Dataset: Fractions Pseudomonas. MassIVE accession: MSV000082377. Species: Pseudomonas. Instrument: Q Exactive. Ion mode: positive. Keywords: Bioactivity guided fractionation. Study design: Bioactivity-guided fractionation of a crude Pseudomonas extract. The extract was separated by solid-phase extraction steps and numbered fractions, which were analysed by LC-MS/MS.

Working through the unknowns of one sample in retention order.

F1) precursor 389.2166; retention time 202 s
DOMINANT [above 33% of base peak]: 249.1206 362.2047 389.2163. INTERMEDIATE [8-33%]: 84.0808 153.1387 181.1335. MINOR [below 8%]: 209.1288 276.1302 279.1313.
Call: C18H30N4NaO4+; most likely C18H30N4O4 as [M+Na]+. No structure assigned. Likely class: Carboxylic acids and derivatives.

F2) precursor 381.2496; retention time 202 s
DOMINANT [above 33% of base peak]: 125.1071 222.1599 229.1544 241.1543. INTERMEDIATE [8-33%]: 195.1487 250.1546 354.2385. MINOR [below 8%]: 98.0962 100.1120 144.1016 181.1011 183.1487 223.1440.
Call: Fragment formulas: 354.2385 C18H32N3O4+, 250.1546 C13H20N3O2+, 241.1543 C12H21N2O3+, 229.1544 C11H21N2O3+, 222.1599 C12H20N3O+, 125.1071 C7H13N2+. Best ion formula, uncertain: C19H33N4O4+.

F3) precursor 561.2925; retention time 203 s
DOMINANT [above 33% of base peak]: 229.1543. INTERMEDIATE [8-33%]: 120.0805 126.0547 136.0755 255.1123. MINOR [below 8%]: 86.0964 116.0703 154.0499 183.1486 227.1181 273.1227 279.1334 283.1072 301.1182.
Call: By mass alone: 154.0499 C7H8NO3+, 120.0805 C8H10N+, 116.0703 C5H10NO2+.

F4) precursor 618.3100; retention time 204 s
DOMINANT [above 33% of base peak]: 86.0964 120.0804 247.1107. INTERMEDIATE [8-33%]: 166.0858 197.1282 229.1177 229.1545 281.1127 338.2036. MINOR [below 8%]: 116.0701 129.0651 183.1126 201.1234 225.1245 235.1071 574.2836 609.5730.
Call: By mass alone: 120.0804 C8H10N+, 86.0964 C5H12N+. Commonly read as 120.0804 (phenylalanine immonium), 86.0964 (leucine or isoleucine immonium), though other structures fit.

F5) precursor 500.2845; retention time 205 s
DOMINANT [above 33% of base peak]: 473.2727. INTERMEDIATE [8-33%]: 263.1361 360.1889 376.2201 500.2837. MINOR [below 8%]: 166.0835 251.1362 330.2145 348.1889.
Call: C24H39N5NaO5+; most likely C24H39N5O5 as [M+Na]+. No structure assigned. This ion alone may not settle the call.

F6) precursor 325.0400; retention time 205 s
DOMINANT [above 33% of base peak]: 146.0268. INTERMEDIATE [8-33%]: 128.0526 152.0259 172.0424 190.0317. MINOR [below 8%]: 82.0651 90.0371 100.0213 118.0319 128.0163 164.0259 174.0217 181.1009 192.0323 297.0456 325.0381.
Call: Tentative formulas, best first: C13H14N2O4PS+ (score 0.46, explains 97%).

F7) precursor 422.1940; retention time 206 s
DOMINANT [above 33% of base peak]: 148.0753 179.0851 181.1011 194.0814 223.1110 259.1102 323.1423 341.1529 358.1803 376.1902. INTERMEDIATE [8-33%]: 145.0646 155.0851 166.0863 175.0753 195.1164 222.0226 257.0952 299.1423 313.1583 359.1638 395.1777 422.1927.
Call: Tentative formulas, best first: C25H28NO5+ (score 0.21, explains 92%); C17H32N3O7S+ (score 0.14, explains 96%). By mass alone: 155.0851 C12H11+.

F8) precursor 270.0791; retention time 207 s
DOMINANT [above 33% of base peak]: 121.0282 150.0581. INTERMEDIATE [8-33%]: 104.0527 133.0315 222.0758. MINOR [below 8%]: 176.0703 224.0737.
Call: [M+H]+ of C12H15NO4S, probably 2-[(2-hydroxybenzoyl)amino]-4-methylsulfanylbutanoic acid, CSCCC(NC(=O)c1ccccc1O)C(=O)O.
Chance of each structure for C12H15NO4S [M+H]+: 77% 2-[(2-hydroxybenzoyl)amino]-4-methylsulfanylbutanoic acid, CSCCC(NC(=O)c1ccccc1O)C(=O)O | 3% 2-[(4-hydroxybenzoyl)amino]-4-methylsulfanylbutanoic acid, CSCCC(NC(=O)c1ccc(O)cc1)C(=O)O | 20% other

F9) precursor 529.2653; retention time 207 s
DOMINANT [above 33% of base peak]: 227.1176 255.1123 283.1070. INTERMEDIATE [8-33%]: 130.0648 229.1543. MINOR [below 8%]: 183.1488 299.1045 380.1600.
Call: C27H37N4O7+; most likely C27H36N4O7 as [M+H]+. No structure assigned. This ion alone may not settle the call.

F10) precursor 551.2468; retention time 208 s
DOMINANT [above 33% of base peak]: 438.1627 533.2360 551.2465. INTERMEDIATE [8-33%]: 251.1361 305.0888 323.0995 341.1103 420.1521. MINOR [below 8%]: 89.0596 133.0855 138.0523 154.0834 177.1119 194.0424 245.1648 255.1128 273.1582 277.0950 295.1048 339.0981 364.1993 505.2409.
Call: C27H36N4NaO7+; most likely C27H36N4O7 as [M+Na]+. No structure assigned.

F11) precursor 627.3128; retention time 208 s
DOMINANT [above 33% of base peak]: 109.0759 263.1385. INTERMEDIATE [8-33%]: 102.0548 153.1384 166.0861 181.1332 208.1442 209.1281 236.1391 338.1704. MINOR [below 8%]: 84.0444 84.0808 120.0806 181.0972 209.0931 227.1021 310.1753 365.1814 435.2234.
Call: By mass alone: 153.1384 C9H17N2+, 109.0759 C6H9N2+, 102.0548 C4H8NO2+.

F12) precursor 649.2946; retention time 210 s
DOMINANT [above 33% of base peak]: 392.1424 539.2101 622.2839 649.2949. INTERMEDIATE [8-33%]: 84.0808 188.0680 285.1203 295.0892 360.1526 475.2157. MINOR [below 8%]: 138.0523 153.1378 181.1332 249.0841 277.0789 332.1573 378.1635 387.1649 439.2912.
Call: Losses from the precursor: HCN to 622.2839. By mass alone: 84.0808 C5H10N+. Commonly read as 84.0808 (lysine or pipecolate immonium), though other structures fit.

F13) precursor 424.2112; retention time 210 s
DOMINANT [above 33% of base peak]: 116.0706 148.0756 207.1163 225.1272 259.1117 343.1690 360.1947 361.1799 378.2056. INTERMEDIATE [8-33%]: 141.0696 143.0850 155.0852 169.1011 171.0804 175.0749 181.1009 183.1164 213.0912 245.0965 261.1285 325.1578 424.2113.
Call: C25H30NO5+; most likely C25H29NO5 as [M+H]+. No structure assigned.

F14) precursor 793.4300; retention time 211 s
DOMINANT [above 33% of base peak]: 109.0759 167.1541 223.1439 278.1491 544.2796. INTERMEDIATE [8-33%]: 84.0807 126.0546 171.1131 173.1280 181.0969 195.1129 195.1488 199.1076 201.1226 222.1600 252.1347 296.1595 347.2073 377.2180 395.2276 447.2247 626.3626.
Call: By mass alone: 167.1541 C10H19N2+, 109.0759 C6H9N2+, 84.0807 C5H10N+.

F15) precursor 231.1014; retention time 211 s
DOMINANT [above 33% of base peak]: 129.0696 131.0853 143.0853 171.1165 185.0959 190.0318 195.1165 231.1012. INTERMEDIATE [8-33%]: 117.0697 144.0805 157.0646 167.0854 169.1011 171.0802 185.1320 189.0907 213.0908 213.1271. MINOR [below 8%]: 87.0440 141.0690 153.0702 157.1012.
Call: Fragment formulas: 185.0959 C13H13O+, 143.0853 C11H11+, 129.0696 C10H9+. Composition C14H15O3+; not identified further.

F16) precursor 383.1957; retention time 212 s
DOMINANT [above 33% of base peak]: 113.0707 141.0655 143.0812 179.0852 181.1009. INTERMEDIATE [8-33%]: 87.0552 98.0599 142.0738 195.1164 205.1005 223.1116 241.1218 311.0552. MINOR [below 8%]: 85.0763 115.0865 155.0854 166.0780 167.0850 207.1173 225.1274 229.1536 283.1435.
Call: C22H27N2O4+; most likely C22H26N2O4 as [M+H]+. No structure assigned.

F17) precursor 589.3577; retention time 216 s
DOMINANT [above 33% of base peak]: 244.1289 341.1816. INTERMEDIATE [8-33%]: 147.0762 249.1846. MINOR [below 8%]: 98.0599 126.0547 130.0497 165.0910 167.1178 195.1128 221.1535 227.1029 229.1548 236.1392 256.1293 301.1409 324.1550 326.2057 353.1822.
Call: By mass alone: 147.0762 C5H11N2O3+, 130.0497 C5H8NO3+.

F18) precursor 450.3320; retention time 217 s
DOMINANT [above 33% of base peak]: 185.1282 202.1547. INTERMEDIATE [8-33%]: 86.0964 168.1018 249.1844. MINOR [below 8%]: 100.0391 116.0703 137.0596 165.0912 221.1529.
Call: Tentative formulas, best first: C25H44N3O4+ (score 0.83, explains 100%). The first would be C25H43N3O4 as [M+H]+. Under C25H44N3O4+: assigned ions: 249.1844 C16H25O2+, 202.1547 C9H20N3O2+, 185.1282 C9H17N2O2+, 168.1018 C9H14NO2+, 116.0703 C5H10NO2+, 86.0964 C5H12N+.

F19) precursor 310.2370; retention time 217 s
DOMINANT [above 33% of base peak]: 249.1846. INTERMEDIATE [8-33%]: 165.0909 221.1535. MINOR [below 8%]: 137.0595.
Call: Best ion formula, uncertain: C18H32NO3+.

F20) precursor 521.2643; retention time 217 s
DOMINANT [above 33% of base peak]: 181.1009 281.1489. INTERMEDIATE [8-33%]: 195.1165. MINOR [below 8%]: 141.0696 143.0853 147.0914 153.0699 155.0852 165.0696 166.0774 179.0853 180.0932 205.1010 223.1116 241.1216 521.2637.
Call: Tentative formulas, best first: C30H37N2O6+ (score 0.48, explains 100%). By mass alone: 147.0914 C9H11N2+, 141.0696 C11H9+.

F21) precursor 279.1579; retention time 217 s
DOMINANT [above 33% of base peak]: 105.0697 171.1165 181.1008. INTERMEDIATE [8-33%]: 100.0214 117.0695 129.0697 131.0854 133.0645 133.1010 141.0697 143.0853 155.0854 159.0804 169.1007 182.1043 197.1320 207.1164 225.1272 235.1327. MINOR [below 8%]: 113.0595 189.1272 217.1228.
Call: Best ion formula, uncertain: C16H23O4+. This ion alone may not settle the call.

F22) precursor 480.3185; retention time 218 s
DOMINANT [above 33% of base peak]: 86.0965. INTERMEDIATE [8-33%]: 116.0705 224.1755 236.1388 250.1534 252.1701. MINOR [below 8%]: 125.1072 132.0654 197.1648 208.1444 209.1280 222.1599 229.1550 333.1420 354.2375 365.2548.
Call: By mass alone: 125.1072 C7H13N2+, 116.0705 C5H10NO2+, 86.0965 C5H12N+. Commonly read as 86.0965 (leucine or isoleucine immonium), though other structures fit.
